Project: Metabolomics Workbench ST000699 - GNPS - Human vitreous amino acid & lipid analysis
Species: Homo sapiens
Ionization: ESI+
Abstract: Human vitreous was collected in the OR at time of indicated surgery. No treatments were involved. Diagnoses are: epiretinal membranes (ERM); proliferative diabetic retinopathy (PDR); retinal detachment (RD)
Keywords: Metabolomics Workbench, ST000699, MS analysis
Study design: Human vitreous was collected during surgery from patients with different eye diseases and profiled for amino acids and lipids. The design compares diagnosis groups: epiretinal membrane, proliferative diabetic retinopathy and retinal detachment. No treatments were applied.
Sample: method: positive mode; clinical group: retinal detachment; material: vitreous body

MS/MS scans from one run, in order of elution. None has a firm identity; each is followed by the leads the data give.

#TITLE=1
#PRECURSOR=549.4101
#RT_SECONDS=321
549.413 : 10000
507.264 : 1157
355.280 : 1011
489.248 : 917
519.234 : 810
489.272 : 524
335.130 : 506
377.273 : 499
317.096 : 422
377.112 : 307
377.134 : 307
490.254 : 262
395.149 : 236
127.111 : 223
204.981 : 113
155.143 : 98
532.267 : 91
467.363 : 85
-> Ion formula probably C31H58NaO6+. This ion alone may not settle the call.

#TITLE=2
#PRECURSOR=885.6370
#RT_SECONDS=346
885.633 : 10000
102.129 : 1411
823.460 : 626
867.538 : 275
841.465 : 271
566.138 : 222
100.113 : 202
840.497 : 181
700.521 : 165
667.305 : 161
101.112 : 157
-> Fragments with one fitting formula: 102.129 C6H16N+, 100.113 C6H14N+.

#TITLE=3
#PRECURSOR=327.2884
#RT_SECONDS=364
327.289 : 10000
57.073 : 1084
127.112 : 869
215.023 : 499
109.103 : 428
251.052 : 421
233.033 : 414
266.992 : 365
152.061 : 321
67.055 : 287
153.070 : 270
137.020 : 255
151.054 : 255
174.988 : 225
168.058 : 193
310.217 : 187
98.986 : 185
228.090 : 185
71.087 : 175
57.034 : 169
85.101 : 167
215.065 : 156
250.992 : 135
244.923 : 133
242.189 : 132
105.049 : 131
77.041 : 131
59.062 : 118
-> Ion formula probably C20H39O3+. This spectrum alone may not be enough to confirm it.

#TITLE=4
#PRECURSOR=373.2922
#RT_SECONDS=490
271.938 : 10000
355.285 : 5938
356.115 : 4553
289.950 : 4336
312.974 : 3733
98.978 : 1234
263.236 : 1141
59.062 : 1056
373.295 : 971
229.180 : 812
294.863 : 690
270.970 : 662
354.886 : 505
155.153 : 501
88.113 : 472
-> Ion formula probably C21H41O5+. Much of the strong signal is not assigned to this ion.

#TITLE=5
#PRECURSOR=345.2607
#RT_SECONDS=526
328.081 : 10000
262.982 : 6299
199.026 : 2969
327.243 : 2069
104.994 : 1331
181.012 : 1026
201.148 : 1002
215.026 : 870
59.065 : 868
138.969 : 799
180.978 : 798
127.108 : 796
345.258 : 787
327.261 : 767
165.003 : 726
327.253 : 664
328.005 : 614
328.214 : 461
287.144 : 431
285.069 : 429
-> Ion formula probably C19H37O5+. Much of the strong signal is not assigned to this ion.

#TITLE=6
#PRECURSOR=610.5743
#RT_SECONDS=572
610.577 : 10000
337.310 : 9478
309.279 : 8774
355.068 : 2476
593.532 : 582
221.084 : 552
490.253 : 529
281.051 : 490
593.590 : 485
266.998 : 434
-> Tentative formulas, best first: C38H76NO4+ 0.39.

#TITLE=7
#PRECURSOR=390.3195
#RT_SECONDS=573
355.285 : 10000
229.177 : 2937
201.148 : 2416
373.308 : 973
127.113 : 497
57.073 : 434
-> Tentative formulas, best first: C21H44NO5+ 0.45. Neutral losses: H2O + NH3 to 355.285.

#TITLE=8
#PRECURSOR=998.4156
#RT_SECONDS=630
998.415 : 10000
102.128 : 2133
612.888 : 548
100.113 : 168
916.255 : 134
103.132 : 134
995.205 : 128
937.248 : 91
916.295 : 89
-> Fragments with one fitting formula: 102.128 C6H16N+, 100.113 C6H14N+.

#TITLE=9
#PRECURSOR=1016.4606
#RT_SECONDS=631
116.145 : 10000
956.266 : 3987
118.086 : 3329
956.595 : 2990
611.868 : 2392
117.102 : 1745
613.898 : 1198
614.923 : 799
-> Fragments with one fitting formula: 118.086 C5H12NO2+, 117.102 C5H13N2O+.

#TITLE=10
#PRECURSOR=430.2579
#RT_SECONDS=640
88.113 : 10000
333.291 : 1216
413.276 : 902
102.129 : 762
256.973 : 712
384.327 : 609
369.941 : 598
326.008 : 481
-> Fragments with one fitting formula: 102.129 C6H16N+, 88.113 C5H14N+.

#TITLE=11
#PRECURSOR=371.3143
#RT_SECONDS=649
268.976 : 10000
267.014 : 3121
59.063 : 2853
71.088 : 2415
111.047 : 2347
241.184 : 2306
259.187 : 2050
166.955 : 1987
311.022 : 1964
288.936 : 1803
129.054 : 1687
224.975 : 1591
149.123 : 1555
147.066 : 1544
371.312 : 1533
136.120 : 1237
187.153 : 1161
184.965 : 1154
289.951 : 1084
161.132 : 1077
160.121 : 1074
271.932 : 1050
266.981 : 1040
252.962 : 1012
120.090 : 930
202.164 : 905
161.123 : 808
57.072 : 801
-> Ion formula probably C22H43O4+.

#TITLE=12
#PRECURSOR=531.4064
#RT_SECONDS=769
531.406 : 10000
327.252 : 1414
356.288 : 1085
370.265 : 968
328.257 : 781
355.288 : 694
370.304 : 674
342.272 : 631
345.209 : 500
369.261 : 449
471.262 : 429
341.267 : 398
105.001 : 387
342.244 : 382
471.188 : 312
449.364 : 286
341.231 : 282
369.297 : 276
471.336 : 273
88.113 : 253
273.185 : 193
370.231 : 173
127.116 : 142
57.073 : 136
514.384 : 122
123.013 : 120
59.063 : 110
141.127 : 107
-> Ion formula probably C29H56NO7+. What was isolated is the M+1 isotope of that ion.

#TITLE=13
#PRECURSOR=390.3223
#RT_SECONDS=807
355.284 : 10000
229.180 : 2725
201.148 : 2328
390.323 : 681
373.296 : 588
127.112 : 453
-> Ion formula probably C21H44NO5+.
Peak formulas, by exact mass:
- 127.112 C8H15O+
- 201.148 C11H21O3+
- 229.180 C13H25O3+
- 355.284 C21H39O4+ (H2O + NH3 lost)
- 373.296 C21H41O5+ (NH3 lost)
- 390.323 precursor

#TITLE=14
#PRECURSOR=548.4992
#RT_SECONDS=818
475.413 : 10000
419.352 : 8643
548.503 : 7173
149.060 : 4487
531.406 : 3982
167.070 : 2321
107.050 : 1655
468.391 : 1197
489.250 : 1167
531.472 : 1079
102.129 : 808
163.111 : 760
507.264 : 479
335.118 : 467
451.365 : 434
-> [M+NH4]+ of C35H62O3; probably Irganox 1076, CCCCCCCCCCCCCCCCCCOC(=O)CCc1cc(C(C)(C)C)c(O)c(C(C)(C)C)c1 or a near isomer. Class: Fatty Acyls. Confidence 0.85.
Ranked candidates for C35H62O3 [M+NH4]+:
- Irganox 1076, CCCCCCCCCCCCCCCCCCOC(=O)CCc1cc(C(C)(C)C)c(O)c(C(C)(C)C)c1 0.38
- octadecyl 3-(2,3-ditert-butyl-4-hydroxyphenyl)propanoate, CCCCCCCCCCCCCCCCCCOC(=O)CCc1ccc(O)c(C(C)(C)C)c1C(C)(C)C 0.03
- none of these 0.59
Peak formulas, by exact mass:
- 107.050 C7H7O+
- 149.060 C9H9O2+
- 167.070 C9H11O3+
- 419.352 C27H47O3+
- 475.413 C31H55O3+ (C4H11N lost)
- 548.503 precursor

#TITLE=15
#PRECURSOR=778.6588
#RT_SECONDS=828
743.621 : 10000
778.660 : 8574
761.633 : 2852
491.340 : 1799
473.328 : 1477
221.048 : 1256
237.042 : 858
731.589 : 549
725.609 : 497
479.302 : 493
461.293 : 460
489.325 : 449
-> Neutral losses: NH3 to 761.633, H2O + NH3 to 743.621.

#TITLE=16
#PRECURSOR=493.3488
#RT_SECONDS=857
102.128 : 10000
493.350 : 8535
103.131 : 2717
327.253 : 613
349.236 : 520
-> The ion is C27H50NaO6+. Much of the strong signal is not assigned to this ion.

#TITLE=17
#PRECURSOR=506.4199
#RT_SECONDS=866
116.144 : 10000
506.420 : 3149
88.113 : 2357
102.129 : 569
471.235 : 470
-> Tentative formulas, best first: C31H56NO4+ 0.62. If right, neutral C31H55NO4, [M+H]+. Under C31H56NO4+: fragment formulas: 116.144 C7H18N+, 102.129 C6H16N+.

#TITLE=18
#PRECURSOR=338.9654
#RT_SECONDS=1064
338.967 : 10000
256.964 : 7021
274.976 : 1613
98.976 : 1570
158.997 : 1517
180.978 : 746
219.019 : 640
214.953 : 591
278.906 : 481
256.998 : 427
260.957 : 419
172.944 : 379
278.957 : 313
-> Likely inorganic or metal-containing ion. Confidence 0.80.

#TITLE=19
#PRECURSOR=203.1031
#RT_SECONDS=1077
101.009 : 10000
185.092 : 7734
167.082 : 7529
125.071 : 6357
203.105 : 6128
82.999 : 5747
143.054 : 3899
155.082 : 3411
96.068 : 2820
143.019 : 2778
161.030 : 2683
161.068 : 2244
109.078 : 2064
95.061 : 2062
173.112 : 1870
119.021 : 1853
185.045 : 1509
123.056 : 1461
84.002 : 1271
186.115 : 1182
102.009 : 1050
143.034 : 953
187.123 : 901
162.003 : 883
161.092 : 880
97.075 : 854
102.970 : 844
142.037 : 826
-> Neutral losses: 2 H2O to 167.082. Fragments with one fitting formula: 161.092 C6H13N2O3+, 95.061 C5H7N2+.
